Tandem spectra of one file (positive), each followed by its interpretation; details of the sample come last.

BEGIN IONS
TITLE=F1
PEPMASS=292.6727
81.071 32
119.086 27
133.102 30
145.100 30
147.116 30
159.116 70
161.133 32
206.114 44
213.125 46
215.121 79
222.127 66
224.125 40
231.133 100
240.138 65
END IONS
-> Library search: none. Formula: undetermined. RT = 6.1 min

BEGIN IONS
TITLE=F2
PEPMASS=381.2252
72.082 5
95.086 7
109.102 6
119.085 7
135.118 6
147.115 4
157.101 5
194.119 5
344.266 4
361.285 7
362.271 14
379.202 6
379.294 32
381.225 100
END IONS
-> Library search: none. Formula: undetermined. Low-mass fragments fit 157.101 C12H13+, 119.085 C9H11+, 109.102 C8H13+, 95.086 C7H11+. RT = 5.3 min

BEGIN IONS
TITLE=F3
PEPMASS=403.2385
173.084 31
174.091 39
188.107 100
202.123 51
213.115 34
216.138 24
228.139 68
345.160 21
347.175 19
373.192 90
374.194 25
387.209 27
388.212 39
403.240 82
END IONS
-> Possibly a dimer of the ion at 202.123. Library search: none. Tentative formulas, best first: C26H31N2O2+ (62% of fragment height). Top candidate: [M+H]+ of C26H30N2O2. Assuming C26H31N2O2+: assigned ions: 373.192 C24H25N2O2+, 347.175 C22H23N2O2+, 345.160 C22H21N2O2+, 228.139 C15H18NO+, 216.138 C14H18NO+, 202.123 C13H16NO+, 188.107 C12H14NO+, 174.091 C11H12NO+. Mass differences fit C4H8 to 347.175. RT = 8.0 min

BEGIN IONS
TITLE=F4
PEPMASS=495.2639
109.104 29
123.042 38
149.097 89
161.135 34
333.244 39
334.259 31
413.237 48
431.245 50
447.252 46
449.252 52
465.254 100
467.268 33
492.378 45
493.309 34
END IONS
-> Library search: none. Formula: undetermined. Mass differences fit CO to 467.268, CH2O to 465.254. Low-mass fragments fit 149.097 C10H13O+. RT = 6.0 min

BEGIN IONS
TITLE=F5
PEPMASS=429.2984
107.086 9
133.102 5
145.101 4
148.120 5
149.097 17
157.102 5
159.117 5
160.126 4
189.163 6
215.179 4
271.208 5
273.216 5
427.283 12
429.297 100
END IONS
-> Best ion formula, uncertain: C25H42NaO4+. This scan alone may not settle the call. RT = 7.4 min.
Peaks:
429.297: C25H42NaO4+ (precursor)
215.179: C16H23+
189.163: C14H21+
159.117: C12H15+
157.102: C12H13+
149.097: C10H13O+
145.101: C11H13+
133.102: C10H13+
107.086: C8H11+
Candidates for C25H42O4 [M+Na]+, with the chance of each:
Homochenodeoxycholic acid, CC(CCCC(=O)O)C1CCC2C3C(O)CC4CC(O)CCC4(C)C3CCC12C, p=0.04
Methyl Deoxycholate, COC(=O)CCC(C)C1CCC2C3CCC4CC(O)CCC4(C)C3CC(O)C12C, p=0.04
COC(=O)CCC(C)C1CCC2C3C(O)CC4CC(O)CCC4(C)C3CCC12C, p=0.03
COC(=O)CCC(C)C1CCC2C3CC(O)C4CC(O)CCC4(C)C3CCC12C, p=0.03
something else, p=0.86

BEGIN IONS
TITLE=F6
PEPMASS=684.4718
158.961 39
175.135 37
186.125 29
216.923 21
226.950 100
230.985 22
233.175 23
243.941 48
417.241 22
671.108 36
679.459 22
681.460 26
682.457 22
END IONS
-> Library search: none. Tentative formulas, best first: C34H72NO8P2+ (72% of fragment height). RT = 11.9 min

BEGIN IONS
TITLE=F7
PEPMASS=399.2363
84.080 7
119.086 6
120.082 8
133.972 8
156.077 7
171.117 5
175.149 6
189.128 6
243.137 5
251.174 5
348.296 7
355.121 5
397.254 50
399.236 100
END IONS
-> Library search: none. Formula: undetermined. Low-mass fragments fit 171.117 C13H15+, 156.077 C6H10N3O2+, 119.086 C9H11+. RT = 4.6 min

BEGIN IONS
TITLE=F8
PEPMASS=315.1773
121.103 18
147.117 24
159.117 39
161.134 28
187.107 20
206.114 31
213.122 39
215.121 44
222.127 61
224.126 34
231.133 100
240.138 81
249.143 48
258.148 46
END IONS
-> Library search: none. Formula: undetermined. Low-mass fragments fit 159.117 C12H15+, 147.117 C11H15+. RT = 6.0 min

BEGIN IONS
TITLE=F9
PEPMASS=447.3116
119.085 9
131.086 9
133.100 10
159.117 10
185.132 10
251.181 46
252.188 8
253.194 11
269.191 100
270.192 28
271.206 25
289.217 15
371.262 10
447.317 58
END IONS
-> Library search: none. Formula: undetermined. Low-mass fragments fit 159.117 C12H15+, 119.085 C9H11+. RT = 6.0 min

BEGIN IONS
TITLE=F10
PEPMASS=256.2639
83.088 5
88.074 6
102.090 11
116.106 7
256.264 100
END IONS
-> Composition C16H34NO+; not identified further. This scan alone may not settle the call. RT = 8.2 min

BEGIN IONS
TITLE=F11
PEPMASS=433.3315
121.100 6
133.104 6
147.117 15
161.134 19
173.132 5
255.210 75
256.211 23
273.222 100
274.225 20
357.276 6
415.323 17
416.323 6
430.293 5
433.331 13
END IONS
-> Best ion formula, uncertain: C27H45O4+. This spectrum alone may not be enough to confirm it. RT = 7.5 min.
Peaks:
433.331: C27H45O4+ (precursor)
415.323: C27H43O3+ (H2O lost)
273.222: C19H29O+
255.210: C19H27+
147.117: C11H15+
Candidates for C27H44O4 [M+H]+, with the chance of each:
Gitogenin, CC1CCC2(OC1)OC1CC3C4CCC5CC(O)C(O)CC5(C)C4CCC3(C)C1C2C, p=0.11
CC1CCC2(OC1)OC1CC3C4CCC5C(O)C(O)CCC5(C)C4CCC3(C)C1C2C, p=0.07
5beta-spirostan-1beta,3alpha-diol, CC1CCC2(OC1)OC1CC3C4CCC5CC(O)CC(O)C5(C)C4CCC3(C)C1C2C, p=0.05
something else, p=0.77

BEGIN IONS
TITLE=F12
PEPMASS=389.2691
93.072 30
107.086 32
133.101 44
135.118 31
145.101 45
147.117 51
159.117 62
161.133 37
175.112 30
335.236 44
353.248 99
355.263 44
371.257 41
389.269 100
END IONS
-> Tentatively CC(CCC(=O)O)C1CCC2C3C(=O)C(O)C4CC(O)CCC4(C)C3CCC12C or a related isomer (C24H38O5, [M+H-H2O]+). RT = 5.7 min.
Peaks:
389.269: C24H37O4+ (precursor)
353.248: C24H33O2+ (2 H2O lost)
335.236: C24H31O+ (3 H2O lost)
175.112: C12H15O+
161.133: C12H17+
159.117: C12H15+
147.117: C11H15+
145.101: C11H13+
135.118: C10H15+
133.101: C10H13+
107.086: C8H11+
Candidates, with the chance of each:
3,12-Diketocholanic acid, CC(CCC(=O)O)C1CCC2C3CCC4CC(=O)CCC4(C)C3CC(=O)C12C as [M+H]+, p=0.27
CC(CCC(=O)O)C1CCC2C3C(=O)C(O)C4CC(O)CCC4(C)C3CCC12C as [M+H-H2O]+, p=0.06
7-Ketodeoxycholic acid, CC(CCC(=O)O)C1CCC2C3C(=O)CC4CC(O)CCC4(C)C3CC(O)C12C as [M+H-H2O]+, p=0.04
3,7-Diketocholanic acid, CC(CCC(=O)O)C1CCC2C3C(=O)CC4CC(=O)CCC4(C)C3CCC12C as [M+H]+, p=0.03
CC(CCC(=O)O)C1CCC2C3C(=O)CC4CC(O)CCC4(C)C3C(O)CC12C as [M+H-H2O]+, p=0.03
something else, p=0.57

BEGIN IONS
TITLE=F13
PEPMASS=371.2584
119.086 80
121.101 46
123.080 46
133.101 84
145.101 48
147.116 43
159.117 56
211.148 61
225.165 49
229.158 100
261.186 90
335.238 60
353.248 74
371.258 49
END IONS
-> Composition C24H35O3+; not identified further. RT = 5.0 min.
Peaks:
371.258: C24H35O3+ (precursor)
353.248: C24H33O2+ (H2O lost)
335.238: C24H31O+ (2 H2O lost)
261.186: C17H25O2+
211.148: C16H19+
159.117: C12H15+
145.101: C11H13+
133.101: C10H13+
123.080: C8H11O+
121.101: C9H13+
119.086: C9H11+

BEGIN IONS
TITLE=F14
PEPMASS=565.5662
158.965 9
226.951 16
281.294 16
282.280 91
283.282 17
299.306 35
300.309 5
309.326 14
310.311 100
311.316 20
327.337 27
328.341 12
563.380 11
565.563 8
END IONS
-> Likely N-[2-(hexadecanoylamino)ethyl]octadecanamide, CCCCCCCCCCCCCCCCCC(=O)NCCNC(=O)CCCCCCCCCCCCCCC or a close isomer (C36H72N2O2, [M+H]+). RT = 10.6 min.
Peaks:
565.563: C36H73N2O2+ (precursor)
327.337: C20H43N2O+
310.311: C20H40NO+
309.326: C20H41N2+
299.306: C18H39N2O+
282.280: C18H36NO+
Candidates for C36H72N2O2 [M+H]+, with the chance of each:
N-[2-(hexadecanoylamino)ethyl]octadecanamide, CCCCCCCCCCCCCCCCCC(=O)NCCNC(=O)CCCCCCCCCCCCCCC, p=0.72
something else, p=0.28

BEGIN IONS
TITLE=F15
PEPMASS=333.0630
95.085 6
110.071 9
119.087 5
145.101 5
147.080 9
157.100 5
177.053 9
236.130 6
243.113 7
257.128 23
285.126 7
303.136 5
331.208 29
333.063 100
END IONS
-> Composition C12H14N4NaO4S+; not identified further. This ion alone may not settle the call. RT = 4.6 min

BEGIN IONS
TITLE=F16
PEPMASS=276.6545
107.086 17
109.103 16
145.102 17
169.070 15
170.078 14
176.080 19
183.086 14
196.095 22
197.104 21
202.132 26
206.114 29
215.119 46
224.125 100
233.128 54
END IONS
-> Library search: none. Formula: undetermined. RT = 6.2 min

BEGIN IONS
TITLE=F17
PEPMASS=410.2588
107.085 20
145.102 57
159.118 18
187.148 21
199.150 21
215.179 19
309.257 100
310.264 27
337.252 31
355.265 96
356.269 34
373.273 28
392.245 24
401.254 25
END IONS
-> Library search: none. Formula: undetermined. Low-mass fragments fit 145.102 C11H13+, 107.085 C8H11+. RT = 6.2 min

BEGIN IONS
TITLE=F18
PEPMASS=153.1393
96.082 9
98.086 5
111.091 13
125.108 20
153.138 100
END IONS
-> Best ion formula, uncertain: C9H17N2+. This scan alone may not settle the call. RT = 11.2 min.
Peaks:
153.138: C9H17N2+ (precursor)
125.108: C7H13N2+ (C2H4 lost)
111.091: C6H11N2+ (C3H6 lost)

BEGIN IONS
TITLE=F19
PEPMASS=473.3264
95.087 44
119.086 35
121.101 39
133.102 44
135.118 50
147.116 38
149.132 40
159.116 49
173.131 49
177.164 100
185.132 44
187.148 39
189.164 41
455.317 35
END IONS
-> C29H45O5+; most likely C29H44O5 as [M+H]+. No structure assigned. RT = 6.0 min.
Peaks:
455.317: C29H43O4+ (H2O lost)
189.164: C14H21+
187.148: C14H19+
185.132: C14H17+
177.164: C13H21+
159.116: C12H15+
149.132: C11H17+
133.102: C10H13+
121.101: C9H13+
119.086: C9H11+

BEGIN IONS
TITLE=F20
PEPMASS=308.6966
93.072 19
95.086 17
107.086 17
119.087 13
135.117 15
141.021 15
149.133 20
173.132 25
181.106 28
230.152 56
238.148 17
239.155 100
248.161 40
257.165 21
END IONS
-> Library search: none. Formula: undetermined. Low-mass fragments fit 107.086 C8H11+, 95.086 C7H11+. RT = 7.8 min

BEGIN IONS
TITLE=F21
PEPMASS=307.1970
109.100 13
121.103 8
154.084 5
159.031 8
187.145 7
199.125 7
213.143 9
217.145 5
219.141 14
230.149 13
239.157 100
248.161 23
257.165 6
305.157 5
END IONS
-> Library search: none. Formula: undetermined. RT = 7.6 min

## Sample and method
Organism: Mus musculus
Mass spectrometer: maXis
Preparation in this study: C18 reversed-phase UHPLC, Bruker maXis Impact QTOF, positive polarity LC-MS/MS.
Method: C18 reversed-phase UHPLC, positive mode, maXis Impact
Study: SEED - Role of type I and type II natural killer T (NKT) cells in NASH (Non-alcoholic steatohepatitis)
